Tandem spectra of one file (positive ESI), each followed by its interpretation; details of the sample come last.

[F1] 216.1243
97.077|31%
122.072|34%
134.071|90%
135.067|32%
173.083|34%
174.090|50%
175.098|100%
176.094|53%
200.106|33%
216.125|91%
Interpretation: Composition C11H14N5+; not identified further. A better scan would help confirm this. Eluted at 478 s.
Assigned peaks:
  97.077: C5H9N2+
  122.072: C6H8N3+ loss of C5H6N2
  134.071: C7H8N3+ loss of C4H6N2
  135.067: C6H7N4+ loss of C5H7N
  173.083: C9H9N4+ loss of C2H5N
  174.090: C9H10N4+•
  175.098: C9H11N4+ loss of C2H3N
  176.094: C8H10N5+ loss of C3H4
  200.106: C11H12N4+•
  216.125: C11H14N5+ precursor

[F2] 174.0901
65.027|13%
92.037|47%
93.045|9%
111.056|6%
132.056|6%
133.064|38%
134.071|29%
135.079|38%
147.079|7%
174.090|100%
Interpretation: Precursor loses HCN to 147.079. Small ions: 134.071 C7H8N3+, 132.056 C7H6N3+. Formula: undetermined. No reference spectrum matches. Eluted at 479 s.

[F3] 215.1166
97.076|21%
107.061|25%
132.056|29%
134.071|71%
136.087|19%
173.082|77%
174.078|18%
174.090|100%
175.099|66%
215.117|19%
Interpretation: Small ions: 174.078 C8H8N5+, 173.082 C9H9N4+, 107.061 C6H7N2+, 97.076 C5H9N2+. Formula: undetermined. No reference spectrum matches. Eluted at 481 s.

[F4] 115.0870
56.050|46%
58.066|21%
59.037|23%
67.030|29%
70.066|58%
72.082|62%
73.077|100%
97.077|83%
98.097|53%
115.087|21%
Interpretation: Likely formula C5H10N2O ([M+H]+, ion C5H11N2O+). Eluted at 484 s.
Assigned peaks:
  56.050: C3H6N+ loss of C2H5NO
  58.066: C3H8N+ loss of C2H3NO
  67.030: C3H3N2+ loss of C2H8O
  70.066: C4H8N+ loss of CH3NO
  72.082: C4H10N+ loss of HNCO
  73.077: C3H9N2+ loss of C2H2O
  97.077: C5H9N2+ loss of H2O
  115.087: C5H11N2O+ precursor

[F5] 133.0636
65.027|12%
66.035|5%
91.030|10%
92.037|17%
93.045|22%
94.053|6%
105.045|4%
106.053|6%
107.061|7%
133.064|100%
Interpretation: Precursor loses HCN to 106.053. Small ions: 105.045 C6H5N2+, 93.045 C5H5N2+, 91.030 C5H3N2+. Formula: undetermined. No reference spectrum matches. Eluted at 484 s.

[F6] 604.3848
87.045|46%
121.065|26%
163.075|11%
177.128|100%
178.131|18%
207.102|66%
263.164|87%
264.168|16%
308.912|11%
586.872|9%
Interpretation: [M+NH4]+ of C34H50O8, probably Cc1cc(CCC(=O)OCCOCCOCCOC(=O)CCc2cc(C)c(O)c(C(C)(C)C)c2)cc(C(C)(C)C)c1O. Likely class: Benzene and substituted derivatives. Eluted at 485 s.
Assigned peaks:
  87.045: C4H7O2+
  121.065: C8H9O+
  163.075: C10H11O2+
  177.128: C12H17O+ (piece *Cc1cc(C)c(O)c(C(C)(C)C)c1)
  207.102: C12H15O3+
  263.164: C16H23O3+ (piece *CCOC(=O)CCc1cc(C)c(O)c(C(C)(C)C)c1)
Structure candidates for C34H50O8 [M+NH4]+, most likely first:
  Cc1cc(CCC(=O)OCCOCCOCCOC(=O)CCc2cc(C)c(O)c(C(C)(C)C)c2)cc(C(C)(C)C)c1O (83%)
  something else (17%)

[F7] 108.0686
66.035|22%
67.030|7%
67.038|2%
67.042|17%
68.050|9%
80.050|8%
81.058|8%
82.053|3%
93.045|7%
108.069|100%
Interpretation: Precursor loses HCN to 81.058. Small ions: 93.045 C5H5N2+, 80.050 C5H6N+. Formula: undetermined. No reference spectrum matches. Eluted at 488 s.

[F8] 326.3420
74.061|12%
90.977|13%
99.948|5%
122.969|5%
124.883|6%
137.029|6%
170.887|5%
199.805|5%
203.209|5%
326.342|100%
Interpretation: Composition C21H44NO+; not identified further. A better scan would help confirm this. Eluted at 489 s.

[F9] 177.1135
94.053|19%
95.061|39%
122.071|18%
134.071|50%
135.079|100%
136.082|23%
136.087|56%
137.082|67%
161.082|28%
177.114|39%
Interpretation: Tentative composition C9H13N4+. A better scan would help confirm this. Eluted at 489 s.
Assigned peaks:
  94.053: C5H6N2+•
  95.061: C5H7N2+ loss of C4H6N2
  122.071: C6H8N3+ loss of C3H5N
  134.071: C7H8N3+ loss of C2H5N
  135.079: C7H9N3+•
  136.087: C7H10N3+ loss of C2H3N
  137.082: C6H9N4+ loss of C3H4
  161.082: C8H9N4+ loss of CH4
  177.114: C9H13N4+ precursor

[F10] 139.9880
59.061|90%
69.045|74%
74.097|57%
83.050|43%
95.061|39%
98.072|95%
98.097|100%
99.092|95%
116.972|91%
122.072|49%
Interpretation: Reads as inorganic or metal-containing ion. A better scan would help confirm this. Eluted at 492 s.

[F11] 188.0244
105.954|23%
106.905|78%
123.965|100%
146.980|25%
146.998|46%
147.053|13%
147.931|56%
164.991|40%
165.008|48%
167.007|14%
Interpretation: Formula: undetermined. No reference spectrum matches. Eluted at 493 s.

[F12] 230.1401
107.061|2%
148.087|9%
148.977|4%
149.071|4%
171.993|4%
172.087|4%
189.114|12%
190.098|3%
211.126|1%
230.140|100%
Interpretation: Tentative composition C12H16N5+. Eluted at 493 s.
Assigned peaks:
  107.061: C6H7N2+
  148.087: C8H10N3+ loss of C4H6N2
  172.087: C10H10N3+ loss of C2H6N2
  189.114: C10H13N4+ loss of C2H3N
  230.140: C12H16N5+ precursor

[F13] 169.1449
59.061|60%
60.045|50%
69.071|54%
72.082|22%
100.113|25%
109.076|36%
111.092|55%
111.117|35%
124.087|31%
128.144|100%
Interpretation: Likely formula C8H16N4 ([M+H]+, ion C8H17N4+). Eluted at 493 s.
Assigned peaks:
  59.061: C2H7N2+
  69.071: C5H9+
  72.082: C4H10N+ loss of C4H7N3
  100.113: C6H14N+ loss of C2H3N3
  109.076: C6H9N2+ loss of C2H8N2
  111.092: C6H11N2+ loss of C2H6N2
  124.087: C6H10N3+ loss of C2H7N

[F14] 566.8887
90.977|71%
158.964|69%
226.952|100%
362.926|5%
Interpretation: Reads as inorganic or metal-containing ion. Eluted at 494 s.

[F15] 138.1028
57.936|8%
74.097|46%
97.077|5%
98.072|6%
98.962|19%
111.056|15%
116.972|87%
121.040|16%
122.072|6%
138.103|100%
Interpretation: Tentative composition C7H12N3+. Eluted at 494 s.

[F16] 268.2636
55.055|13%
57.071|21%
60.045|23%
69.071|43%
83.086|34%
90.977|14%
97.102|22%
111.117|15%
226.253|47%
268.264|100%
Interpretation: Tentative composition C17H34NO+. Eluted at 495 s.
Assigned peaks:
  55.055: C4H7+
  57.071: C4H9+
  60.045: C2H6NO+
  69.071: C5H9+
  83.086: C6H11+
  97.102: C7H13+
  111.117: C8H15+
  226.253: C15H32N+ loss of C2H2O
  268.264: C17H34NO+ precursor

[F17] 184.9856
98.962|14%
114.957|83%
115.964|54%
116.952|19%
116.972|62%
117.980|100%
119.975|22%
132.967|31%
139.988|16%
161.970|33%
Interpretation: Reads as inorganic or metal-containing ion. Eluted at 495 s.

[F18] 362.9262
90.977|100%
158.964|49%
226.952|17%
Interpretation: Reads as inorganic or metal-containing ion. Eluted at 495 s.

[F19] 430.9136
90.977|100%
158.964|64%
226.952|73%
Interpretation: Reads as salt cluster ion (C6H6O12Na7+). Eluted at 495 s.

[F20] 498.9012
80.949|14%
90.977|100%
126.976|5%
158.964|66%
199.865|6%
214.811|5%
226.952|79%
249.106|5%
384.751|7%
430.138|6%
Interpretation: Reads as salt cluster ion (C7H3O10F6Na6+). Eluted at 496 s.

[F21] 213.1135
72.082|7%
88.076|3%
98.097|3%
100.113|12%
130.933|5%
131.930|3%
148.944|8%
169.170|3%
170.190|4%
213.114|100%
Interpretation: Tentative composition C12H13N4+. Another ion of the same compound would help confirm this. Eluted at 496 s.

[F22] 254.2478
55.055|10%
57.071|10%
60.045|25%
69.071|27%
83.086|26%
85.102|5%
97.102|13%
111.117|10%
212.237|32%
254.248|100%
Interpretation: Likely formula C16H31NO ([M+H]+, ion C16H32NO+). Eluted at 496 s.
Assigned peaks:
  55.055: C4H7+
  57.071: C4H9+
  60.045: C2H6NO+
  69.071: C5H9+
  83.086: C6H11+
  85.102: C6H13+
  97.102: C7H13+
  111.117: C8H15+
  212.237: C14H30N+ loss of C2H2O
  254.248: C16H32NO+ precursor

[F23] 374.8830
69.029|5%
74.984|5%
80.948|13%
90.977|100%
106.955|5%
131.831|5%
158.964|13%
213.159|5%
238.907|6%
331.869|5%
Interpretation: Reads as inorganic or metal-containing ion. Eluted at 496 s.

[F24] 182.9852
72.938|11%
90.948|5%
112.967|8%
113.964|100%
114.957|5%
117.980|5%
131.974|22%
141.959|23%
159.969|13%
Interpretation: Reads as inorganic or metal-containing ion. Eluted at 497 s.

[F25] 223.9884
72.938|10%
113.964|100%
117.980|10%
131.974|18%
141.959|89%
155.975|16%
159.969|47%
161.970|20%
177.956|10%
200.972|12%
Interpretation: Reads as inorganic or metal-containing ion. Eluted at 498 s.

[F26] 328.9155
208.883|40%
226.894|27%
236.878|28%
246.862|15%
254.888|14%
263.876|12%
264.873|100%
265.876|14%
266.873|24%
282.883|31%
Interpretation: Reads as inorganic or metal-containing ion. Eluted at 499 s.

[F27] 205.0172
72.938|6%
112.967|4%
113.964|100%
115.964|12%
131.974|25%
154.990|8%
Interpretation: Reads as inorganic or metal-containing ion. Eluted at 499 s.

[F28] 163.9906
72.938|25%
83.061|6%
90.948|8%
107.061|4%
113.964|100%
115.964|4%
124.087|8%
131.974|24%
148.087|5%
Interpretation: Reads as inorganic or metal-containing ion. Eluted at 499 s.

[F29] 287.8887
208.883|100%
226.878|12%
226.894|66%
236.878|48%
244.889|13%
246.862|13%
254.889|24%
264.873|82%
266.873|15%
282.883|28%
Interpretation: Reads as inorganic or metal-containing ion. Eluted at 499 s.

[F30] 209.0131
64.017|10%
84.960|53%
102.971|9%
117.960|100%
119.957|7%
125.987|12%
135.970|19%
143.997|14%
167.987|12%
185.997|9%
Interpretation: Reads as inorganic or metal-containing ion. Eluted at 500 s.

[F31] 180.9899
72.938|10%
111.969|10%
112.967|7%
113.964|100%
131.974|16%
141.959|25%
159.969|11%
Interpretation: Reads as inorganic or metal-containing ion. Eluted at 501 s.

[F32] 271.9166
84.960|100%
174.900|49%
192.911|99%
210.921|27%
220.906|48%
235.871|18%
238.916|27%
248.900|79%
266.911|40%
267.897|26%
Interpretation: Reads as inorganic or metal-containing ion. Eluted at 501 s.

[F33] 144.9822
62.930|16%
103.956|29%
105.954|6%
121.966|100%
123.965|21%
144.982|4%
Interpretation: Reads as inorganic or metal-containing ion. Eluted at 502 s.

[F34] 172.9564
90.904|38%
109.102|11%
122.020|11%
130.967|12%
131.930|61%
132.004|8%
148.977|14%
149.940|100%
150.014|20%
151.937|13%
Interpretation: Reads as inorganic or metal-containing ion. Eluted at 502 s.

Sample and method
Species: Homo sapiens
Mass spectrometer: Q Exactive
Study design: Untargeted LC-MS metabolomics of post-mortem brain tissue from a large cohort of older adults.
This injection: material: brain tissue
Dataset: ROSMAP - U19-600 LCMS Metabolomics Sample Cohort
